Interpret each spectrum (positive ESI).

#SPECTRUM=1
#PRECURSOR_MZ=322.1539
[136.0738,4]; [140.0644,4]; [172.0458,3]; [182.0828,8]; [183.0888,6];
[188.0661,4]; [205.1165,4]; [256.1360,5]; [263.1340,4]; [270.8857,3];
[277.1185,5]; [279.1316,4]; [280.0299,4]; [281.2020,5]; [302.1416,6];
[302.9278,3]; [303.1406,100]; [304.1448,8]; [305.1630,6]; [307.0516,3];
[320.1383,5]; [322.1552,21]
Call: Best ion formula, uncertain: C19H20N3O2+. A better scan would help confirm this. Eluted at 130 s.

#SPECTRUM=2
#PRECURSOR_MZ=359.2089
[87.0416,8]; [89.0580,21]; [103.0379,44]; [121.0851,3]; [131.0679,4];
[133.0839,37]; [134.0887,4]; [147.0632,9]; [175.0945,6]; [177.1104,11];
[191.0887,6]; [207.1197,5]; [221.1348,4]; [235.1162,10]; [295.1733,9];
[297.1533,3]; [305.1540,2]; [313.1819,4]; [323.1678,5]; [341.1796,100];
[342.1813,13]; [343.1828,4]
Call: Probably not a sample metabolite as such: magnesium adduct ion, MgC17H35O4S+. Estimated probability 0.81. Eluted at 149 s.

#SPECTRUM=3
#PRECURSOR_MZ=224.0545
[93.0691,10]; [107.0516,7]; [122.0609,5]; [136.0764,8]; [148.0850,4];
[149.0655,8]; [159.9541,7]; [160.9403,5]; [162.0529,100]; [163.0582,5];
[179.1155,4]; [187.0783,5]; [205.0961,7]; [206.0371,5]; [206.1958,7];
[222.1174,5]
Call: Composition C10H10NO5+; not identified further. A better scan would help confirm this. Eluted at 39 s.

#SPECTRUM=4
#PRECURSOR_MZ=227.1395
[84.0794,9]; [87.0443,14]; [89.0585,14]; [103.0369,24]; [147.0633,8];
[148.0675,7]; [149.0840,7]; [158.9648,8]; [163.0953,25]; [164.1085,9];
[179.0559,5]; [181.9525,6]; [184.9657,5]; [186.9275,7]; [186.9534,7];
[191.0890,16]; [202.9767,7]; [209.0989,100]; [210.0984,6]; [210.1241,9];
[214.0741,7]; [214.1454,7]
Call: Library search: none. No formula scored well. Fragments with one fitting formula: 89.0585 C4H9O2+, 87.0443 C4H7O2+. Eluted at 86 s.

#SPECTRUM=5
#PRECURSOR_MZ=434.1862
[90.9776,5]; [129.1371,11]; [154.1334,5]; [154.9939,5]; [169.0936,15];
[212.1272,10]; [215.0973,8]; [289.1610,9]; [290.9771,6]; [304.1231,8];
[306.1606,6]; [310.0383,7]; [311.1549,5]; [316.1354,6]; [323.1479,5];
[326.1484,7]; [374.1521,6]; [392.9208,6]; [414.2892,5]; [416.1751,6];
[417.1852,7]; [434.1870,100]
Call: [M+Na]+ of C23H29N3O2S; a weak lead is Acetophenazine, CC(=O)c1ccc2c(c1)N(CCCN1CCN(CCO)CC1)c1ccccc1S2 or something close to it. A better scan would help confirm this. Estimated probability 0.57. Eluted at 60 s.
Ranked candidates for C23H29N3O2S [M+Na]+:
Acetophenazine, CC(=O)c1ccc2c(c1)N(CCCN1CCN(CCO)CC1)c1ccccc1S2 0.31
none of these 0.69
Peaks:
154.1334 = C8H16N3+
169.0936 = C6H14N2NaO2+
212.1272 = C12H17N2Na+•
289.1610 = C18H25OS+
374.1521 = C22H25NNaOS+ loss of CH4N2O
416.1751 = C23H27N3NaOS+ loss of H2O
417.1852 = C23H28N3NaOS+•
434.1870 = C23H29N3NaO2S+ (precursor)

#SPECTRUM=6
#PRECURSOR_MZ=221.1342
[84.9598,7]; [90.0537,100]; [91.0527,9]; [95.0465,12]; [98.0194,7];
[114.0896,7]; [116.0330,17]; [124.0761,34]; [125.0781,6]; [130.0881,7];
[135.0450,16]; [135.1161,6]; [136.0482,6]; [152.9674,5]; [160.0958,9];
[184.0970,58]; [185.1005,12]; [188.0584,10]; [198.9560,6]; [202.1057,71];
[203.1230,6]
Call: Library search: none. No formula scored well. Fragments with one fitting formula: 135.1161 C10H15+. Eluted at 80 s.

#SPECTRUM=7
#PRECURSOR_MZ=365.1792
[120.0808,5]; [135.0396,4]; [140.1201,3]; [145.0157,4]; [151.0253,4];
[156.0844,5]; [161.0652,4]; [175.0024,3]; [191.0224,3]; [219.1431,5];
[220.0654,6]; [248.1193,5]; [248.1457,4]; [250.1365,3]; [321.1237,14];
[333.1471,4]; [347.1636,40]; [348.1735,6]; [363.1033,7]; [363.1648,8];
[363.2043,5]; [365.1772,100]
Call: Best ion formula, uncertain: C21H22FN4O+. A better scan would help confirm this. Eluted at 142 s.

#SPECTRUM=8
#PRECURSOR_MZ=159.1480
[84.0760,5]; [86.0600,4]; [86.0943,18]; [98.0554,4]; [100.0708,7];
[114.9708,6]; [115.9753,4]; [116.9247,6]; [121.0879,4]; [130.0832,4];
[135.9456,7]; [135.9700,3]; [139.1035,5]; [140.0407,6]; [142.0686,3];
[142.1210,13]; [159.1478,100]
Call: Composition C8H19N2O+; not identified further. A better scan would help confirm this. Eluted at 32 s.

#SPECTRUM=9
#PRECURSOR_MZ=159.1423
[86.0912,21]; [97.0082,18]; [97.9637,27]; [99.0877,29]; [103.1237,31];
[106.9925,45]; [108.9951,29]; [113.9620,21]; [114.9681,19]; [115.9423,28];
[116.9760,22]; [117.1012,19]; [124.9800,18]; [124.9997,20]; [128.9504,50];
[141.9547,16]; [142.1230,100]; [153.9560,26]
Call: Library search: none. No formula scored well. Eluted at 33 s.

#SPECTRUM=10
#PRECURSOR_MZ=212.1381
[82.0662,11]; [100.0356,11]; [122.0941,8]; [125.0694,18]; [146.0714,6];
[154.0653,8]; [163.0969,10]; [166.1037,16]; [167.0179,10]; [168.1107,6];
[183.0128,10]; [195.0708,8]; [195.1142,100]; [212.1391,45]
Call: Composition C10H18N3O2+; not identified further. A better scan would help confirm this. Eluted at 31 s.

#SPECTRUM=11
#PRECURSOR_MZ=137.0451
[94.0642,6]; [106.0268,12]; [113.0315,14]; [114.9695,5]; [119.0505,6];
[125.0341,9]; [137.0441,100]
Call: Best ion formula, uncertain: C5H5N4O+. A better scan would help confirm this. Eluted at 33 s.

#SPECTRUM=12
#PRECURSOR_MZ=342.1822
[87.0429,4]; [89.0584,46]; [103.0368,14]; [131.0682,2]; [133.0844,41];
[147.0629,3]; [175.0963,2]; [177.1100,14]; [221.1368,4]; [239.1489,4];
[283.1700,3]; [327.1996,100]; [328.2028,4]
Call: Probably not a sample metabolite as such: magnesium adduct ion, MgC18H28N3S+. Estimated probability 0.64. Eluted at 150 s.

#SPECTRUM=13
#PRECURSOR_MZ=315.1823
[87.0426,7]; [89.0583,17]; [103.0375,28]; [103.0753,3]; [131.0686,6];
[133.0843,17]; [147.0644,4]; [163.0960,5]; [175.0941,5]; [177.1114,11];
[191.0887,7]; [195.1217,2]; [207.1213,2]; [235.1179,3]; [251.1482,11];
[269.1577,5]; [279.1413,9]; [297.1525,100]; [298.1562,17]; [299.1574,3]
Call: Probably not a sample metabolite as such: magnesium adduct ion, MgC15H31O3S+. Estimated probability 0.50. Eluted at 140 s.

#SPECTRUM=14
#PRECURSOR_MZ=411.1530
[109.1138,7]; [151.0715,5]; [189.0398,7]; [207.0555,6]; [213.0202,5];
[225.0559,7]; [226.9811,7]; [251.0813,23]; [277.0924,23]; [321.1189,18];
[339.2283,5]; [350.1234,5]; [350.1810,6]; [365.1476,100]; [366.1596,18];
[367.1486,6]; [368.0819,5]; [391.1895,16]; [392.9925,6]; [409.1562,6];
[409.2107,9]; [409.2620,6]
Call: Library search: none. Formula candidates: C20H24N2NaO6+ (61% of fragment height). Precursor loses CH2O2 to 365.1476. Eluted at 149 s.

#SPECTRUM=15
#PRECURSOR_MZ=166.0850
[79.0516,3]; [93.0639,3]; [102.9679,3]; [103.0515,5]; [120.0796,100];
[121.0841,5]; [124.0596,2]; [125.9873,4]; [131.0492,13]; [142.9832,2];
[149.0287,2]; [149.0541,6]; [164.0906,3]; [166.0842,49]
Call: Ion C9H12NO2+, likely [M+H]+ of C9H11NO2; structure open. A better scan would help confirm this. Estimated probability 0.89. Eluted at 46 s.
Ranked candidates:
Cinnamic acid, O=C(O)C=Cc1ccccc1 as [M+NH4]+ 0.06
Phenylalanine, NC(Cc1ccccc1)C(=O)O as [M+H]+ 0.05
none of these 0.89
Peaks:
120.0796 = C8H10N+ loss of CH2O2
131.0492 = C9H7O+ loss of H2O + NH3
166.0842 = C9H12NO2+ (precursor)

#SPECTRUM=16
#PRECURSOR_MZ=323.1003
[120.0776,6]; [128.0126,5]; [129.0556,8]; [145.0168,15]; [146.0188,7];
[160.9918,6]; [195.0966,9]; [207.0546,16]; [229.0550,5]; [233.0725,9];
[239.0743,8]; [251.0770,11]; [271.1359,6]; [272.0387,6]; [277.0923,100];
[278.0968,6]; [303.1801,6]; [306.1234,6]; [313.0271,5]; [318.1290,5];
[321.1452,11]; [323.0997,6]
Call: Best ion formula, uncertain: C18H15N2O4+. A better scan would help confirm this. Eluted at 123 s.

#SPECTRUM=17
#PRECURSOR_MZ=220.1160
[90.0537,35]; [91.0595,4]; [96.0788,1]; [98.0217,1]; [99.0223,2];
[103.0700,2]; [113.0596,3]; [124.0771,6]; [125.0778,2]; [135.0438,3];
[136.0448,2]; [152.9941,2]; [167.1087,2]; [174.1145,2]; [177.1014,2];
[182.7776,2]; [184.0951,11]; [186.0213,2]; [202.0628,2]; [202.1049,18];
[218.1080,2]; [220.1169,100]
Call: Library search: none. No formula scored well. Precursor loses H2O to 202.1049, 2 H2O to 184.0951. Eluted at 77 s.

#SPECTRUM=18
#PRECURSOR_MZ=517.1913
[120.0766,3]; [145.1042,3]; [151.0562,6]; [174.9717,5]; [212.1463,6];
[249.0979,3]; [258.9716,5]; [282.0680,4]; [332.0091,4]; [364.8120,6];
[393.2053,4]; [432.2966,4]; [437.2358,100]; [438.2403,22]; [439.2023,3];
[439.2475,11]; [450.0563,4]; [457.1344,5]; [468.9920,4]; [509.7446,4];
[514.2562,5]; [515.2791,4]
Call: Best ion formula, uncertain: C18H38NaO13S+. This ion alone may not settle the call. Estimated probability 0.53. Eluted at 153 s.
Peaks:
174.9717 = CH3O10+
437.2358 = C18H38NaO10+ loss of SO3
457.1344 = C15H30NaO12S+ loss of C3H8O

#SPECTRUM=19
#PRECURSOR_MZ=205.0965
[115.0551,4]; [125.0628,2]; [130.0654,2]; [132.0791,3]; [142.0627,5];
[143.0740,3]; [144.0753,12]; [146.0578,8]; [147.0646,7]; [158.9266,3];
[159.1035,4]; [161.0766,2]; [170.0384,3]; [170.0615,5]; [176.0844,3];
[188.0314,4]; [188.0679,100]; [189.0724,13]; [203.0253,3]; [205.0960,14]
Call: Composition C11H13N2O2+; not identified further. A better scan would help confirm this. Eluted at 107 s.

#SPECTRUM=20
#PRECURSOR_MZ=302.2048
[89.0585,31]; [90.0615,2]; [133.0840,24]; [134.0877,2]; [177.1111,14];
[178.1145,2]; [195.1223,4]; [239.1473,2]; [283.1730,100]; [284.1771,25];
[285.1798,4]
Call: Probably not a sample metabolite as such: magnesium adduct ion, MgC16H31O2Na+. Estimated probability 0.53. Eluted at 139 s.

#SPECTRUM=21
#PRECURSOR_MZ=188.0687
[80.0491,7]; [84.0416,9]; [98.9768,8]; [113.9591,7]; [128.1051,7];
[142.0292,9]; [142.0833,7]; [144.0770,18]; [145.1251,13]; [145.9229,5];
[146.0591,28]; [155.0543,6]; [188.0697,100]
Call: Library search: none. No formula scored well. Precursor loses C2H2O to 146.0591. Fragments with one fitting formula: 80.0491 C5H6N+. Eluted at 105 s.

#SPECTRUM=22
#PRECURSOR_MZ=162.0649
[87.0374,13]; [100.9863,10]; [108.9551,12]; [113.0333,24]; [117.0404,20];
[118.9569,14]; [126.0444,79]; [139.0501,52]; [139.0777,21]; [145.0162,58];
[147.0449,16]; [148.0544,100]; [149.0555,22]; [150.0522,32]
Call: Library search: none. No formula scored well. Precursor loses 2 H2O to 126.0444. Eluted at 140 s.

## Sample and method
Organism or sample type: Homo sapiens
Instrument: maXis
Study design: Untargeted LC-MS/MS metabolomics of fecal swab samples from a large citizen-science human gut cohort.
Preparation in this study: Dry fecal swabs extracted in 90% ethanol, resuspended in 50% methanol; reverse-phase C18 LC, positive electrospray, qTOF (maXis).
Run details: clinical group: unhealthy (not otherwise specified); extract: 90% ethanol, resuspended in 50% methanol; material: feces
Project: AmericanGut3K dataset
